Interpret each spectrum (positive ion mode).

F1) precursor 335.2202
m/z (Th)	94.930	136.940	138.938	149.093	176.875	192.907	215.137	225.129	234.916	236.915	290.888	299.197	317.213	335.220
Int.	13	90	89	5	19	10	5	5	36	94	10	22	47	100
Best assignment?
Ion formula C20H31O4+; adduct and structure open. A better scan would help confirm this. Some main peaks are unassigned, so the spectrum may be mixed. Elutes at 27 s.

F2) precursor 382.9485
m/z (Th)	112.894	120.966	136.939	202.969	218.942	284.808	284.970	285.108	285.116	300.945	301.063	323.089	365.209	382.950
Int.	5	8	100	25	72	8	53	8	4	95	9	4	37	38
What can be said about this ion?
Reads as inorganic or metal-containing ion. Elutes at 28 s.

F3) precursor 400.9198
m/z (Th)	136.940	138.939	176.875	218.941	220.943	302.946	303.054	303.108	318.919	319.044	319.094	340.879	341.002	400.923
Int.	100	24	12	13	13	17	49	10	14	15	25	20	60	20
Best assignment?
Reads as inorganic or metal-containing ion. Elutes at 29 s.

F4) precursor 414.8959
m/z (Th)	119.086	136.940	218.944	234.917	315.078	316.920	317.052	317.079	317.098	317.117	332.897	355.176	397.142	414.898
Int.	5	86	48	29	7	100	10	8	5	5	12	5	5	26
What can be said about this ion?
Reads as inorganic or metal-containing ion. Elutes at 29 s.

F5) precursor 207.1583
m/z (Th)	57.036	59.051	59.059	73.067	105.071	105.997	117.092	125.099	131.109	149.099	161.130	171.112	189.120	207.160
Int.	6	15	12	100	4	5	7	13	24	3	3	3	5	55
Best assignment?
Ion formula C10H23O4+; adduct and structure open. A better scan would help confirm this. Some main peaks are unassigned, so the spectrum may be mixed. Elutes at 30 s.

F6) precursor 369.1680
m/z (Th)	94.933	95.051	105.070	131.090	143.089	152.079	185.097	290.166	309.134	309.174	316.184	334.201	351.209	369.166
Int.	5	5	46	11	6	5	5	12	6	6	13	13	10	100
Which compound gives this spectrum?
By mass alone: 105.070 C8H9+. Elutes at 33 s.

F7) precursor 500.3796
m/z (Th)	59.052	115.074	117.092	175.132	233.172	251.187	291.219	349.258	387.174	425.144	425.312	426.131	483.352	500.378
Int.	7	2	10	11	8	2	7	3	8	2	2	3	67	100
assignment	-	-	C6H13O2+	C9H19O3+	-	-	-	-	-	-	-	-	C24H51O9+ loss of NH3	precursor
Annotation?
Tentatively PPG (8), CC(O)COC(C)COC(C)COC(C)COC(C)COC(C)COC(C)COC(C)CO or a related isomer (C24H50O9, [M+NH4]+). Elutes at 33 s.
Chance of each structure for C24H50O9 [M+NH4]+: PPG (8), CC(O)COC(C)COC(C)COC(C)COC(C)COC(C)COC(C)COC(C)CO 0.19; CC(O)COC(C)COC(C)COC(C)COCC(C)OCC(C)OCC(C)OCC(C)O 0.07; OCCCOCCCOCCCOCCCOCCCOCCCOCCCOCCCO 0.06; something else 0.68

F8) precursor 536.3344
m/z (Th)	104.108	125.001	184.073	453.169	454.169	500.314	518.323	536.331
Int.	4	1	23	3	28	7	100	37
assignment	-	-	C5H15NO4P+	-	-	C26H47NO6P+ loss of 2 H2O	C26H49NO7P+ loss of H2O	precursor
Annotation?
Tentatively the lipid LPC 18:2;O (C26H50NO8P, [M+H]+). Elutes at 33 s.

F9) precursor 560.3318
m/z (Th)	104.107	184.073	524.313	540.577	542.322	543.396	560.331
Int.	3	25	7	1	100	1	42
assignment	-	C5H15NO4P+	C28H47NO6P+ loss of 2 H2O	-	C28H49NO7P+ loss of H2O	-	precursor
Annotation?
Likely the lipid LPC 20:4;O (C28H50NO8P, [M+H]+). A better scan would help confirm this. Elutes at 34 s.

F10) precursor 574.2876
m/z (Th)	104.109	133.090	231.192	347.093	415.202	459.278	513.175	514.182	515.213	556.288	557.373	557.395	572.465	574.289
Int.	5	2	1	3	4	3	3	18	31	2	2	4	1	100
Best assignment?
Tentative composition C26H50KNO8P+. This ion alone may not settle the call. Elutes at 34 s.

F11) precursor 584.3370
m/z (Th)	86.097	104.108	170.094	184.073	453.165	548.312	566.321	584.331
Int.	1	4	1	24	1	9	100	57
assignment	-	-	-	C5H15NO4P+	-	C30H47NO6P+ loss of 2 H2O	C30H49NO7P+ loss of H2O	precursor
What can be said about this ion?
Tentatively the lipid LPC 22:6;O (C30H50NO8P, [M+H]+). Elutes at 34 s.

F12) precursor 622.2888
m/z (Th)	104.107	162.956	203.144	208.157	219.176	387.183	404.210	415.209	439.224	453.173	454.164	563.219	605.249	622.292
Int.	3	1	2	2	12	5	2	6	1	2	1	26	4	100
assignment	C5H14NO+	C2H5KO4P+	C14H19O+	-	-	-	-	-	-	-	-	C27H41KO8P+ loss of C3H9N	-	precursor
Best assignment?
Tentatively the lipid LPC 22:6;O (C30H50NO8P, [M+K]+). This ion alone may not settle the call. Elutes at 34 s.

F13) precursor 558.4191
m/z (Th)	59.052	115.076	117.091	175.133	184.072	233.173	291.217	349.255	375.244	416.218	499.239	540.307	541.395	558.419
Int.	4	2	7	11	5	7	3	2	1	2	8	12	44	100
assignment	-	-	C6H13O2+	C9H19O3+	C9H12O4+•	C12H25O4+	C15H31O5+	-	-	-	-	-	C27H57O10+ loss of NH3	precursor
Best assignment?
[M+NH4]+ of C27H56O10; best candidate, uncertain: PPG (9), CC(O)COC(C)COC(C)COC(C)COC(C)COC(C)COC(C)COC(C)COC(C)CO. Elutes at 35 s.
Chance of each structure for C27H56O10 [M+NH4]+: PPG (9), CC(O)COC(C)COC(C)COC(C)COC(C)COC(C)COC(C)COC(C)COC(C)CO 0.68; something else 0.32

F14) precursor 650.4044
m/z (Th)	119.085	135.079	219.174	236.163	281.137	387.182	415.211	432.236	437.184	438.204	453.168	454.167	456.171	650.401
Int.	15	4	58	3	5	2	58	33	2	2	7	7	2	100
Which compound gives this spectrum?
Formula candidates: C39H56NO7+ 0.18. Elutes at 36 s.

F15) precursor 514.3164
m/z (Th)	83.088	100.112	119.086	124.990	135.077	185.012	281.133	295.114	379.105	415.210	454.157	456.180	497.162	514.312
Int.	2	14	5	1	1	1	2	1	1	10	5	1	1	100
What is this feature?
By mass alone: 119.086 C9H11+, 100.112 C6H14N+. Elutes at 38 s.

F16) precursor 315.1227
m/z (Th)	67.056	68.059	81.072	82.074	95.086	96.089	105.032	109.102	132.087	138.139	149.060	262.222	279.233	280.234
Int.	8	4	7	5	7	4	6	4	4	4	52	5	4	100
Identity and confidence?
Ion formula C18H19O5+; adduct and structure open. A better scan would help confirm this. Some main peaks are unassigned, so the spectrum may be mixed. Elutes at 40 s.

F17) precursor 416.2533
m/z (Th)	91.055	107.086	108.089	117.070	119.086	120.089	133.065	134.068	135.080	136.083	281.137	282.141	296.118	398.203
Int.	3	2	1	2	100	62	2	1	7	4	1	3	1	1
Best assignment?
By mass alone: 119.086 C9H11+. Formula candidates: C23H34N3O4+ 0.20. Elutes at 41 s.

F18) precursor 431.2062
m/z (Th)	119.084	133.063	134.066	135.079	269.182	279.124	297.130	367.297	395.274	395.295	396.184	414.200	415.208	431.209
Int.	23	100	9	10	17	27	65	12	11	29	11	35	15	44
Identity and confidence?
Tentative composition C24H31O7+. A better scan would help confirm this. Elutes at 41 s.

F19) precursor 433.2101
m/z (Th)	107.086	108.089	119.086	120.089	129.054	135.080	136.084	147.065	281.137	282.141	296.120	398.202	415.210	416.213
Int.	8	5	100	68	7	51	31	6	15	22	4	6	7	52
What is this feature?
By mass alone: 119.086 C9H11+, 107.086 C8H11+. Formula candidates: C26H29N2O4+ 0.14. Elutes at 41 s.

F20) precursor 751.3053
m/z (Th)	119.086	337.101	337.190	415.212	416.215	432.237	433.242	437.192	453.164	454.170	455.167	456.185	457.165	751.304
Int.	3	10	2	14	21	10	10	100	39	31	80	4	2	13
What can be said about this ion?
Formula candidates: C40H51N2O8S2+ 0.14. Elutes at 41 s.

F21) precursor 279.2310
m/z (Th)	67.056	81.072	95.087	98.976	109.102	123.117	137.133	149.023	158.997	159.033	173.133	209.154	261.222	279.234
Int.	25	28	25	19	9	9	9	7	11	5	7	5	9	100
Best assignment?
Ion formula C18H31O2+; adduct and structure open. Elutes at 42 s.

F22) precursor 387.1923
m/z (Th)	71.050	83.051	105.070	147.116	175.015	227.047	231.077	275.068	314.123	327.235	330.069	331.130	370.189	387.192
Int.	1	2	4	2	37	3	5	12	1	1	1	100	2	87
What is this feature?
Precursor loses C4H8 to 331.130. Formula candidates: C19H32O6P+ 0.42; C24H28NaO3+ 0.12; C21H27N2O5+ 0.09. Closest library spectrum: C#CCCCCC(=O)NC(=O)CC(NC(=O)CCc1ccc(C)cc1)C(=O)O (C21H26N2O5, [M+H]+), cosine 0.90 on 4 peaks; too weak to name it. Elutes at 43 s.

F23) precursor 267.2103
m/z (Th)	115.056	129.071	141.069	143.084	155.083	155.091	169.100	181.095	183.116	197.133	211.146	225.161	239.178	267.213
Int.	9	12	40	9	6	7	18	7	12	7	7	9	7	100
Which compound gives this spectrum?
Ion formula C20H27+; adduct and structure open. A better scan would help confirm this. Elutes at 45 s.

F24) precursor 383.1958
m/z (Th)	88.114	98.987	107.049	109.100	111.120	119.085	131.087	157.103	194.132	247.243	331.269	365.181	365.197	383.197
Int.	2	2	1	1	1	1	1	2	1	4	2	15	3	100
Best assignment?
Not annotated. Elutes at 45 s.

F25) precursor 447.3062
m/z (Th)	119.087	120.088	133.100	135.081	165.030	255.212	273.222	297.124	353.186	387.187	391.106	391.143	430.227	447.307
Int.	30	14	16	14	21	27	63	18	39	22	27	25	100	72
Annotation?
By mass alone: 135.081 C9H11O+. Elutes at 46 s.

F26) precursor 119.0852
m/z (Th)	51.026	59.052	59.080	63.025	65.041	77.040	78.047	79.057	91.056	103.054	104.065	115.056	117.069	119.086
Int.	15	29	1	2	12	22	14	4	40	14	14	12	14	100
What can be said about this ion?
Tentative composition C9H11+. May be an in-source fragment. Elutes at 47 s.

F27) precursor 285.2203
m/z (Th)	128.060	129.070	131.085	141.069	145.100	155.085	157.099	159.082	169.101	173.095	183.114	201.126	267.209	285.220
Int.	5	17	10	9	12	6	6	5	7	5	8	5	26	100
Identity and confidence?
Tentative composition C20H29O+. A better scan would help confirm this. Elutes at 48 s.

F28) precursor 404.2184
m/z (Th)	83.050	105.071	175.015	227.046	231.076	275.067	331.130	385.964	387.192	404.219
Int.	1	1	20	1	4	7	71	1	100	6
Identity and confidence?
Reads as metal adduct ion. Elutes at 48 s.

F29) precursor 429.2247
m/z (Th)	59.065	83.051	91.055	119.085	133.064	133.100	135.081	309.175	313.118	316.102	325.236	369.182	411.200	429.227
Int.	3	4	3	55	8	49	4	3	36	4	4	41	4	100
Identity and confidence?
By mass alone: 135.081 C9H11O+, 91.055 C7H7+. Elutes at 48 s.

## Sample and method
Method: reversed phase LC-QTOF
Run type: pooled QC
Title: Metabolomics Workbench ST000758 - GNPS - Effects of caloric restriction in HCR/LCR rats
